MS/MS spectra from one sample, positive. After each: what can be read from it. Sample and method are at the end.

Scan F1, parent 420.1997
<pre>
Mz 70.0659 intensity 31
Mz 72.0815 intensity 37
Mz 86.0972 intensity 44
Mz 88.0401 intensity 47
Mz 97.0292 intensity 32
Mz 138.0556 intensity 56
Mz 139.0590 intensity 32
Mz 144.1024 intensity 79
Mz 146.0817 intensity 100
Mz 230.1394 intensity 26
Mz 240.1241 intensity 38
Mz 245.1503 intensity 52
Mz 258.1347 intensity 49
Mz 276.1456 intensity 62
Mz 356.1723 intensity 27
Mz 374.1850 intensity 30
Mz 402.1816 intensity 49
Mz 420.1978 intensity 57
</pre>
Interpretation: Fragments with one fitting formula: 146.0817 C6H12NO3+, 144.1024 C7H14NO2+, 138.0556 C7H8NO2+, 97.0292 C5H5O2+, 88.0401 C3H6NO2+, 86.0972 C5H12N+, 72.0815 C4H10N+, 70.0659 C4H8N+. Retention time: 5.3 min.

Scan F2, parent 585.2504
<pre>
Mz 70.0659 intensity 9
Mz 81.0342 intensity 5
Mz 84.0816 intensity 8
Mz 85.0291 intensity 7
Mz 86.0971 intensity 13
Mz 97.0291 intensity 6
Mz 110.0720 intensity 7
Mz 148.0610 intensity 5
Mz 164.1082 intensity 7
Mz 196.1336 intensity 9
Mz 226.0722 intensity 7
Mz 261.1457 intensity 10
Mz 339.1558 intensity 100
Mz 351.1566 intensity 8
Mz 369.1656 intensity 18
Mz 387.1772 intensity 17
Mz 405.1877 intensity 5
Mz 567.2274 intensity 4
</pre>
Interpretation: Fragments with one fitting formula: 164.1082 C10H14NO+, 110.0720 C5H8N3+, 97.0291 C5H5O2+, 86.0971 C5H12N+, 85.0291 C4H5O2+, 84.0816 C5H10N+, 70.0659 C4H8N+. Retention time: 5.3 min.

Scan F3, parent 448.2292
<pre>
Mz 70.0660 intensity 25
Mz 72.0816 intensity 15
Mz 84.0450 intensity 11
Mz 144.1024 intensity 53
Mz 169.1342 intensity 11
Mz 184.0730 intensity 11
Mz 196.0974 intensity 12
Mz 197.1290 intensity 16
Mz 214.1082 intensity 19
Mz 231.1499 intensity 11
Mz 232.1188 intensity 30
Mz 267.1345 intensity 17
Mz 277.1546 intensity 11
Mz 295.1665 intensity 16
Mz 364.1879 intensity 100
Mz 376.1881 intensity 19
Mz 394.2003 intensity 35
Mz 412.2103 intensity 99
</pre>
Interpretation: Formula candidates: C19H34N3O9+ (96% of fragment height). Precursor loses 2 H2O to 412.2103, 3 H2O to 394.2003. Fragments with one fitting formula: 169.1342 C9H17N2O+, 144.1024 C7H14NO2+, 84.0450 C4H6NO+, 72.0816 C4H10N+, 70.0660 C4H8N+. Retention time: 5.3 min.

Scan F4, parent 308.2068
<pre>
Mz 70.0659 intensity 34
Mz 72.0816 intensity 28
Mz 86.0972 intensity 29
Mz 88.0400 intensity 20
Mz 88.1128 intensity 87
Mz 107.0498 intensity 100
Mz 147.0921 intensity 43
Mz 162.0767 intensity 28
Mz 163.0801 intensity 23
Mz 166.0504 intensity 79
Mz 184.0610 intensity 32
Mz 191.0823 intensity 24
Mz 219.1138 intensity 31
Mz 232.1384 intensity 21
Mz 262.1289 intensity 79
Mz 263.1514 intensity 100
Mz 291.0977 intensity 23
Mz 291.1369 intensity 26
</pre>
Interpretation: Precursor loses C2H7N to 263.1514. Fragments with one fitting formula: 162.0767 C6H12NO4+, 147.0921 C9H11N2+, 107.0498 C7H7O+, 88.1128 C5H14N+, 88.0400 C3H6NO2+, 86.0972 C5H12N+, 72.0816 C4H10N+, 70.0659 C4H8N+. Retention time: 5.3 min.

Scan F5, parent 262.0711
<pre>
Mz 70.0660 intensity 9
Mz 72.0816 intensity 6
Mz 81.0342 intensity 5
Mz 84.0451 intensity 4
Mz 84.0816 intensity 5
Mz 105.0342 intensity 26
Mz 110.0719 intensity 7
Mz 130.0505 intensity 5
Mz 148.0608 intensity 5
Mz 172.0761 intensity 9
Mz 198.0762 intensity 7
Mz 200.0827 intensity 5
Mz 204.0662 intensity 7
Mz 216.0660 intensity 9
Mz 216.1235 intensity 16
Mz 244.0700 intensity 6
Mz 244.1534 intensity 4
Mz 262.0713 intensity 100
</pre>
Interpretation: Best ion formula, uncertain: C13H12NO5+. Retention time: 5.3 min.

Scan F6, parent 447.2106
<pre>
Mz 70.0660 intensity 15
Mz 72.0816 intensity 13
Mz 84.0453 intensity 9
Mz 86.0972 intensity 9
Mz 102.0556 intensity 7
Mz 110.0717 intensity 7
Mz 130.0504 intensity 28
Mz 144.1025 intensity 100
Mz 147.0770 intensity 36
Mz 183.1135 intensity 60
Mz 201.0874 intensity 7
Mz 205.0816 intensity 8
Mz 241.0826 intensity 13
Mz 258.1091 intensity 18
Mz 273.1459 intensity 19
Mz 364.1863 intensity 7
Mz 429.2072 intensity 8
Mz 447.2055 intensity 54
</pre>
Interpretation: Fragments with one fitting formula: 147.0770 C5H11N2O3+, 144.1025 C7H14NO2+, 130.0504 C5H8NO3+, 110.0717 C5H8N3+, 102.0556 C4H8NO2+, 86.0972 C5H12N+, 84.0453 C4H6NO+, 72.0816 C4H10N+, 70.0660 C4H8N+. Retention time: 5.3 min.

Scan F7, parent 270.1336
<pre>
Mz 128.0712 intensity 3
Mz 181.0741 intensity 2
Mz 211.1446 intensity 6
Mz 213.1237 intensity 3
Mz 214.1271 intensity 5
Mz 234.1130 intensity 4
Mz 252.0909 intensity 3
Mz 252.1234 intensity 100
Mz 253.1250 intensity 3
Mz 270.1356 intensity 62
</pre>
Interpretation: Best ion formula, uncertain: C13H20NO5+. This ion alone may not settle the call. Estimated probability 0.75. Retention time: 5.3 min.
Fragment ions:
  m/z 270.1356 C13H20NO5+ (precursor)
  m/z 252.1234 C13H18NO4+ (H2O lost)

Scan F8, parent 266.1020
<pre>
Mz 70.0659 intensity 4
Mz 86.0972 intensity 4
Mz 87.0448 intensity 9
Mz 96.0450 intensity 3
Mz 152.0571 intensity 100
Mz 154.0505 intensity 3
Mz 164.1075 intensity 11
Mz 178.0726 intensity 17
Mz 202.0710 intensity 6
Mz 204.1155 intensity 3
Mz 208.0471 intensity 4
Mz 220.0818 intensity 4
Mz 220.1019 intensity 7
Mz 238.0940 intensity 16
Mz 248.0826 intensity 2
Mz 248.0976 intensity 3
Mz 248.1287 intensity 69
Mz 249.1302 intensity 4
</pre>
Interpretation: Composition C13H16NO5+; not identified further. This ion alone may not settle the call. Retention time: 5.3 min.

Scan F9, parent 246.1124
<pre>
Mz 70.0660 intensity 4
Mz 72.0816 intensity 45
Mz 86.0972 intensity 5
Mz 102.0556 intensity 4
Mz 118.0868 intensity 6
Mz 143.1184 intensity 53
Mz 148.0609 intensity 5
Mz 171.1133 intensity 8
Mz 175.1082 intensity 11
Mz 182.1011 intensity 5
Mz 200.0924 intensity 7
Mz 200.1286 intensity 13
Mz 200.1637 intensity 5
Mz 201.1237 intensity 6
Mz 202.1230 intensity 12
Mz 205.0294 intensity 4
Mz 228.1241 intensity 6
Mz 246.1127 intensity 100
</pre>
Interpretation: Best ion formula, uncertain: C14H16NO3+. A better scan would help confirm this. Retention time: 5.3 min.

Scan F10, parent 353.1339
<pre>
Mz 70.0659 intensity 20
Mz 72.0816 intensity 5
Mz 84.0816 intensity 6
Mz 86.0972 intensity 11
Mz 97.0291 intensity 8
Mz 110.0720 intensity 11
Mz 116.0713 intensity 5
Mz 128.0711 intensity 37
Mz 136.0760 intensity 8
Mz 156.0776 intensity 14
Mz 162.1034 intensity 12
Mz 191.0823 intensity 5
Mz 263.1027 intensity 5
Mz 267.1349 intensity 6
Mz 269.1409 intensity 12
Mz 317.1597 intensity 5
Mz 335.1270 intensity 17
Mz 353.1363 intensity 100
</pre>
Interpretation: Best ion formula, uncertain: C16H21N2O7+. This spectrum alone may not be enough to confirm it. Estimated probability 0.55. Retention time: 5.3 min.
Fragment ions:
  m/z 353.1363 C16H21N2O7+ (precursor)
  m/z 267.1349 C13H19N2O4+ (C3H2O3 lost)
  m/z 191.0823 C10H11N2O2+ (C6H10O5 lost)
  m/z 136.0760 C8H10NO+
  m/z 128.0711 C6H10NO2+
  m/z 116.0713 C5H10NO2+
  m/z 97.0291 C5H5O2+
  m/z 86.0972 C5H12N+
  m/z 84.0816 C5H10N+
  m/z 72.0816 C4H10N+
  m/z 70.0659 C4H8N+

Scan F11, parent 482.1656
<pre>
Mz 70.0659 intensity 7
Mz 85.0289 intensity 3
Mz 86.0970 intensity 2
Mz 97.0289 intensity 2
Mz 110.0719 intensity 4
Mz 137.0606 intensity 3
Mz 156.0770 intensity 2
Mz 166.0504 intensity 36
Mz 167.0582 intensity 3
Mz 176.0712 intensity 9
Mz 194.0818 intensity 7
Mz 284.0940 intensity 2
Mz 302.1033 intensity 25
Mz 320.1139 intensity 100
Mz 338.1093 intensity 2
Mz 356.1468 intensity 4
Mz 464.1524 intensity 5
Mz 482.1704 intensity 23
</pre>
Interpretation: Best ion formula, uncertain: C22H28NO11+. Estimated probability 0.84. Retention time: 5.3 min.
Fragment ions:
  m/z 482.1704 C22H28NO11+ (precursor)
  m/z 320.1139 C16H18NO6+ (C6H10O5 lost)
  m/z 302.1033 C16H16NO5+ (C6H12O6 lost)
  m/z 194.0818 C10H12NO3+
  m/z 176.0712 C10H10NO2+
  m/z 166.0504 C8H8NO3+
  m/z 70.0659 C4H8N+

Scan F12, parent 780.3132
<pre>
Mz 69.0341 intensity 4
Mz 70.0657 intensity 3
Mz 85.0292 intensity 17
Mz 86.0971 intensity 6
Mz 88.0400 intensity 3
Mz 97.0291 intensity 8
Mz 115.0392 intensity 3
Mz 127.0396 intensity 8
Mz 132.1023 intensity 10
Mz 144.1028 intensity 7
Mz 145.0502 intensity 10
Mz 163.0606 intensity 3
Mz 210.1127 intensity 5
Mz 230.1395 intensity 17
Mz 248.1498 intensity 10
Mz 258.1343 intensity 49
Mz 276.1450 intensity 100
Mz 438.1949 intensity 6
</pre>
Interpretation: Likely formula C30H53NO22 ([M+H]+, ion C30H54NO22+). Estimated probability 0.87. Retention time: 5.3 min.
Fragment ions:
  m/z 276.1450 C12H22NO6+
  m/z 258.1343 C12H20NO5+
  m/z 248.1498 C11H22NO5+
  m/z 230.1395 C11H20NO4+
  m/z 210.1127 C11H16NO3+
  m/z 145.0502 C6H9O4+
  m/z 144.1028 C7H14NO2+
  m/z 132.1023 C6H14NO2+
  m/z 127.0396 C6H7O3+
  m/z 97.0291 C5H5O2+
  m/z 86.0971 C5H12N+
  m/z 85.0292 C4H5O2+
  m/z 69.0341 C4H5O+

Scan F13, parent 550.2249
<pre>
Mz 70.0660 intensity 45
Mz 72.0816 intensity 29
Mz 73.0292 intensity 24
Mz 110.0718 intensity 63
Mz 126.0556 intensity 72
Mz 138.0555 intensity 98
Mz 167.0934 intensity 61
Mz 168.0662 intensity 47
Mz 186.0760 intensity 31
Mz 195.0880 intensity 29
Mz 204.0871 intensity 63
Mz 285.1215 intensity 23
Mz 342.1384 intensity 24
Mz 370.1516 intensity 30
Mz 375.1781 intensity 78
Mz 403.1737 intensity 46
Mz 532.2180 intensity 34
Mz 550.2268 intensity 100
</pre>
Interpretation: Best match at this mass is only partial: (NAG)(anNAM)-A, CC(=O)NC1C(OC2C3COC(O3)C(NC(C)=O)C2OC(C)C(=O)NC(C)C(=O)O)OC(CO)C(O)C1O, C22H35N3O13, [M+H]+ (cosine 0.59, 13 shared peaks). Precursor loses H2O to 532.2180. Fragments with one fitting formula: 168.0662 C8H10NO3+, 167.0934 C7H11N4O+, 138.0555 C7H8NO2+, 126.0556 C6H8NO2+, 110.0718 C5H8N3+, 73.0292 C3H5O2+, 72.0816 C4H10N+, 70.0660 C4H8N+. Retention time: 5.3 min.

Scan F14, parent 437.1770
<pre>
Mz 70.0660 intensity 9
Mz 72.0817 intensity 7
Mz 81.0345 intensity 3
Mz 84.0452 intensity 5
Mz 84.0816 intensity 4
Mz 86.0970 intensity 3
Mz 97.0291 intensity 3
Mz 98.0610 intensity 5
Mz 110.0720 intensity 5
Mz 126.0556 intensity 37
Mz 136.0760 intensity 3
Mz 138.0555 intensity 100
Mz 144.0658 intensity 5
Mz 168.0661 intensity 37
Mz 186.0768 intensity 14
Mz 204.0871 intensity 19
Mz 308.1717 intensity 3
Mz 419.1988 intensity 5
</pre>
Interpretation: [M+H]+ of C17H28N2O11; a weak lead is (NAG)(anMUR)-None, CC(=O)NC1C(OC2C3COC(O3)C(N)C2OC(C)C(=O)O)OC(CO)C(O)C1O or something close to it. Class: Organooxygen compounds. Estimated probability 0.60. Retention time: 5.3 min.
Fragment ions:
  m/z 204.0871 C8H14NO5+
  m/z 186.0768 C8H12NO4+
  m/z 168.0661 C8H10NO3+
  m/z 144.0658 C6H10NO3+
  m/z 138.0555 C7H8NO2+
  m/z 126.0556 C6H8NO2+
  m/z 98.0610 C5H8NO+
  m/z 84.0452 C4H6NO+
  m/z 72.0817 C4H10N+
  m/z 70.0660 C4H8N+
Structure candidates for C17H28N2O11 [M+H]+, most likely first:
  (NAG)(anMUR)-None, CC(=O)NC1C(OC2C3COC(O3)C(N)C2OC(C)C(=O)O)OC(CO)C(O)C1O 0.20
  other 0.80

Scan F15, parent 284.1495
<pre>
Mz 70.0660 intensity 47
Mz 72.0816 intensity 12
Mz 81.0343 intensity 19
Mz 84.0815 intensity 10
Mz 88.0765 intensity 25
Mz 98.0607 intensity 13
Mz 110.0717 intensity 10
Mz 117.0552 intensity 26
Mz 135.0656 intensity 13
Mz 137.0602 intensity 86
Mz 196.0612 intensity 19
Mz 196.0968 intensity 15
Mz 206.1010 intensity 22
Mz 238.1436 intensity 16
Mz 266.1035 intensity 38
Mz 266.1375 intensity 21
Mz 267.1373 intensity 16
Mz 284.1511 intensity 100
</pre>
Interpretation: Best ion formula, uncertain: C14H22NO5+. Estimated probability 0.52. Retention time: 5.3 min.
Fragment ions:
  m/z 284.1511 C14H22NO5+ (precursor)
  m/z 196.0968 C10H14NO3+ (C4H8O2 lost)
  m/z 196.0612 C9H10NO4+ (C5H12O lost)
  m/z 137.0602 C8H9O2+ (C6H13NO3 lost)
  m/z 135.0656 C5H11O4+ (C9H11NO lost)
  m/z 117.0552 C5H9O3+ (C9H13NO2 lost)
  m/z 98.0607 C5H8NO+ (C9H14O4 lost)
  m/z 88.0765 C4H10NO+ (C10H12O4 lost)
  m/z 84.0815 C5H10N+
  m/z 81.0343 C5H5O+
  m/z 72.0816 C4H10N+
  m/z 70.0660 C4H8N+

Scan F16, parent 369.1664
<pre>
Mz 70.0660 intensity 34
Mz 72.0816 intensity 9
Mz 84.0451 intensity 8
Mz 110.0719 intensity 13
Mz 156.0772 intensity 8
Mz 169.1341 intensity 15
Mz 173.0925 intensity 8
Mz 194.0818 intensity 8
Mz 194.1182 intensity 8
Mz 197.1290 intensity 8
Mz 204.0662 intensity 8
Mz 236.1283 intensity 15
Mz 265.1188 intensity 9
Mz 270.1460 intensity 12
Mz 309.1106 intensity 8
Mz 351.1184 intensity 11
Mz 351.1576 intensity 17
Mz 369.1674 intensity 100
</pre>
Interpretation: Formula candidates: C18H21N6O3+ (86% of fragment height); C17H25N2O7+ (76% of fragment height). The first would be C18H20N6O3 as [M+H]+. If C18H21N6O3+: assigned ions: 351.1576 C18H19N6O2+, 309.1106 C15H13N6O2+, 236.1283 C13H18NO3+, 204.0662 C11H10NO3+, 197.1290 C10H17N2O2+, 194.1182 C11H16NO2+, 194.0818 C10H12NO3+, 173.0925 C7H13N2O3+, 156.0772 C6H10N3O2+, 110.0719 C5H8N3+, 84.0451 C4H6NO+, 72.0816 C4H10N+, 70.0660 C4H8N+. Precursor loses H2O to 351.1576. Retention time: 5.3 min.

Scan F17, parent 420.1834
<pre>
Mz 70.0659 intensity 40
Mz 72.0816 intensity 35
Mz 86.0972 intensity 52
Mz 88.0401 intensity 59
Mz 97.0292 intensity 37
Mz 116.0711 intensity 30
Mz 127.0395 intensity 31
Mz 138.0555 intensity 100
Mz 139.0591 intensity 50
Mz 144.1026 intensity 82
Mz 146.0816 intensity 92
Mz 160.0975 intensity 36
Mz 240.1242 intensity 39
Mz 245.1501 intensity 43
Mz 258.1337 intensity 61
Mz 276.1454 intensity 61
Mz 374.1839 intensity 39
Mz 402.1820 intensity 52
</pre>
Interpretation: Fragments with one fitting formula: 160.0975 C7H14NO3+, 146.0816 C6H12NO3+, 144.1026 C7H14NO2+, 138.0555 C7H8NO2+, 127.0395 C6H7O3+, 116.0711 C5H10NO2+, 97.0292 C5H5O2+, 88.0401 C3H6NO2+, 86.0972 C5H12N+, 72.0816 C4H10N+, 70.0659 C4H8N+. Retention time: 5.3 min.

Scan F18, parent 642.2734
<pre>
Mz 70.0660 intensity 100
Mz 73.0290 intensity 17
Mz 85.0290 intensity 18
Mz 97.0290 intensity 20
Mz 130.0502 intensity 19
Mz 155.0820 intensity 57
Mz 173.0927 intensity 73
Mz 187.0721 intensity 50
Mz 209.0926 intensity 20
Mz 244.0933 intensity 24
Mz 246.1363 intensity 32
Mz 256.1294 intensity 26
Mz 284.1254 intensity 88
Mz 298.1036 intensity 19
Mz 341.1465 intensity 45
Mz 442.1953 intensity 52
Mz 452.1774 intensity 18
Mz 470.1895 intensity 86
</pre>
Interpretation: Fragments with one fitting formula: 173.0927 C7H13N2O3+, 155.0820 C7H11N2O2+, 130.0502 C5H8NO3+, 97.0290 C5H5O2+, 85.0290 C4H5O2+, 73.0290 C3H5O2+, 70.0660 C4H8N+. Retention time: 5.3 min.

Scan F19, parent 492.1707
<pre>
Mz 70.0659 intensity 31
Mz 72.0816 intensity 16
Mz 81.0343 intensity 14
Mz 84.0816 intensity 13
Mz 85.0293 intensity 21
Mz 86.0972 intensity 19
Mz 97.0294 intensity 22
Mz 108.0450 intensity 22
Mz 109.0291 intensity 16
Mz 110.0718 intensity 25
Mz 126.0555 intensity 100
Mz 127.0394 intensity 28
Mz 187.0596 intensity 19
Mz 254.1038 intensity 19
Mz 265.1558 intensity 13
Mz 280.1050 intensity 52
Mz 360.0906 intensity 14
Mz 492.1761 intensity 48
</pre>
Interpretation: Fragments with one fitting formula: 127.0394 C6H7O3+, 126.0555 C6H8NO2+, 110.0718 C5H8N3+, 109.0291 C6H5O2+, 108.0450 C6H6NO+, 97.0294 C5H5O2+, 86.0972 C5H12N+, 85.0293 C4H5O2+, 84.0816 C5H10N+, 81.0343 C5H5O+, 72.0816 C4H10N+, 70.0659 C4H8N+. Retention time: 5.3 min.

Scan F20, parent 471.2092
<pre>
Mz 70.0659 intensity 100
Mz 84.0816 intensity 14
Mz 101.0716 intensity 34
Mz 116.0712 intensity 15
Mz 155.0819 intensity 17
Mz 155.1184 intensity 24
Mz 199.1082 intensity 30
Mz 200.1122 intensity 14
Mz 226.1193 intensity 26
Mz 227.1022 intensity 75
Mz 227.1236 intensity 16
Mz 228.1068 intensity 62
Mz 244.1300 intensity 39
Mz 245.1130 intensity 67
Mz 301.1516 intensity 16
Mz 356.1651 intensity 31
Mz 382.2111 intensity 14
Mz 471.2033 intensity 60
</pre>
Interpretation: Fragments with one fitting formula: 155.1184 C8H15N2O+, 155.0819 C7H11N2O2+, 116.0712 C5H10NO2+, 101.0716 C4H9N2O+, 84.0816 C5H10N+, 70.0659 C4H8N+. Retention time: 5.4 min.

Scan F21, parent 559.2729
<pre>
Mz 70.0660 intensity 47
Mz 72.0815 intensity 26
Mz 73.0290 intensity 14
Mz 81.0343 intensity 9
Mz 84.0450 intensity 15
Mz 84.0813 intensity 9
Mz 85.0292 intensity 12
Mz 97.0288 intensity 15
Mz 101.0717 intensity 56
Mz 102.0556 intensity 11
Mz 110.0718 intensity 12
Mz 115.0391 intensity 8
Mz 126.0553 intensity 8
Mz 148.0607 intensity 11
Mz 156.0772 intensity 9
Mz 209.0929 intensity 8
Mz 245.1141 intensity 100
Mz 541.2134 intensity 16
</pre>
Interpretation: Best ion formula, uncertain: C23H39N6O10+. This spectrum alone may not be enough to confirm it. Estimated probability 0.53. Retention time: 5.4 min.
Fragment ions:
  m/z 245.1141 C10H17N2O5+
  m/z 209.0929 C10H13N2O3+
  m/z 156.0772 C6H10N3O2+
  m/z 148.0607 C5H10NO4+
  m/z 126.0553 C6H8NO2+
  m/z 115.0391 C5H7O3+
  m/z 110.0718 C5H8N3+
  m/z 102.0556 C4H8NO2+
  m/z 101.0717 C4H9N2O+
  m/z 97.0288 C5H5O2+
  m/z 85.0292 C4H5O2+
  m/z 84.0813 C5H10N+
  m/z 84.0450 C4H6NO+
  m/z 81.0343 C5H5O+
  m/z 73.0290 C3H5O2+
  m/z 72.0815 C4H10N+
  m/z 70.0660 C4H8N+

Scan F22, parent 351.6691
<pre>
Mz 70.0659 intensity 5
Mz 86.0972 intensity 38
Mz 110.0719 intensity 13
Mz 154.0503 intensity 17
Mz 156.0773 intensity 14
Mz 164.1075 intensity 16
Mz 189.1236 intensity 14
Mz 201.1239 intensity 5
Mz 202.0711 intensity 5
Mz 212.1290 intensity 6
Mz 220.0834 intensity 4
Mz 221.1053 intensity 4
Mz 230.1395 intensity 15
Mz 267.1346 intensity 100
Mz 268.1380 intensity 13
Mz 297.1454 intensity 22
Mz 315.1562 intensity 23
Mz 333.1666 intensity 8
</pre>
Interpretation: Fragments with one fitting formula: 110.0719 C5H8N3+, 86.0972 C5H12N+. Retention time: 5.4 min.

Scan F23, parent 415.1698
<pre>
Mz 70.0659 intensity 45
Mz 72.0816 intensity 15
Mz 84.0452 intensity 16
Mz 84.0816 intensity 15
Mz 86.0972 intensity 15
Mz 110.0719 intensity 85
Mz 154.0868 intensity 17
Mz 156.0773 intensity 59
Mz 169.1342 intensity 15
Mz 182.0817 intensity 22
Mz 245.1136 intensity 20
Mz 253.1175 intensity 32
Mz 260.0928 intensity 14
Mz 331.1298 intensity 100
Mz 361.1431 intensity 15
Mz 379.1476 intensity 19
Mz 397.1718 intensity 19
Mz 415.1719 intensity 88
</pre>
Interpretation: Precursor loses C6H10O5 to 253.1175. Fragments with one fitting formula: 169.1342 C9H17N2O+, 156.0773 C6H10N3O2+, 154.0868 C8H12NO2+, 110.0719 C5H8N3+, 86.0972 C5H12N+, 84.0816 C5H10N+, 84.0452 C4H6NO+, 72.0816 C4H10N+, 70.0659 C4H8N+. Retention time: 5.4 min.

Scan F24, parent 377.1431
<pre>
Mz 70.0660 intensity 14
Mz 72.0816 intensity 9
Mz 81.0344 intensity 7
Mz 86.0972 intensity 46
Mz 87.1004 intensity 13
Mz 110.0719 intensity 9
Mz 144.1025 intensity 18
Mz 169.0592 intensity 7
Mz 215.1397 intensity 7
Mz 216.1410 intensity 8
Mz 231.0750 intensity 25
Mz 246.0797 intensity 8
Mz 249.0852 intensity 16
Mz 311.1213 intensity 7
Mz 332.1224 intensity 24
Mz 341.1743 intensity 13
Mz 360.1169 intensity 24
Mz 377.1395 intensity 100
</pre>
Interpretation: Precursor loses CH3NO to 332.1224. Fragments with one fitting formula: 144.1025 C7H14NO2+, 110.0719 C5H8N3+, 86.0972 C5H12N+, 81.0344 C5H5O+, 72.0816 C4H10N+, 70.0660 C4H8N+. Retention time: 5.4 min.

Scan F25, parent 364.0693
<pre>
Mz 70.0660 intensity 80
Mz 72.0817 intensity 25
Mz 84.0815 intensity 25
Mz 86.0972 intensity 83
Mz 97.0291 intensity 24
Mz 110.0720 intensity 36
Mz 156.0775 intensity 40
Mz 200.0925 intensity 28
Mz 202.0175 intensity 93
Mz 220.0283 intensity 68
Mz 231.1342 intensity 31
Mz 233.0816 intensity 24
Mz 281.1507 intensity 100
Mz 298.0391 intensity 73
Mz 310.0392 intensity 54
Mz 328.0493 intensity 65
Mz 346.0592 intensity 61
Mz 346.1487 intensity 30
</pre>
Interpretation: Precursor loses 2 H2O to 328.0493, 3 H2O to 310.0392, C6H10O5 to 202.0175. Fragments with one fitting formula: 156.0775 C6H10N3O2+, 110.0720 C5H8N3+, 97.0291 C5H5O2+, 86.0972 C5H12N+, 84.0815 C5H10N+, 72.0817 C4H10N+, 70.0660 C4H8N+. Retention time: 5.4 min.

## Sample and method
Source given for the study: cereal vinegar sediment (food)
Mass spectrometer: Q Exactive HF-X
Study design: Untargeted LC-MS/MS profiling of the metabolite composition of cereal vinegar sediment, a precipitate from traditional grain vinegar. Runs are replicate extracts of the same sediment in positive mode; the hepatoprotective mouse study is not part of these runs.
Preparation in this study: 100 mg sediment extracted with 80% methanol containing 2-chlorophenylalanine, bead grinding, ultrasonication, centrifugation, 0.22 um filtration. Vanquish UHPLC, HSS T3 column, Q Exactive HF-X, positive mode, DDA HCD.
Extract: 80% methanol
Material: cereal vinegar sediment
Method: positive mode, HSS T3, Q Exactive HF-X
Data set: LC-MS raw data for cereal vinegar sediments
Tags: cereal vinegar sediment, LC-MS
Accession: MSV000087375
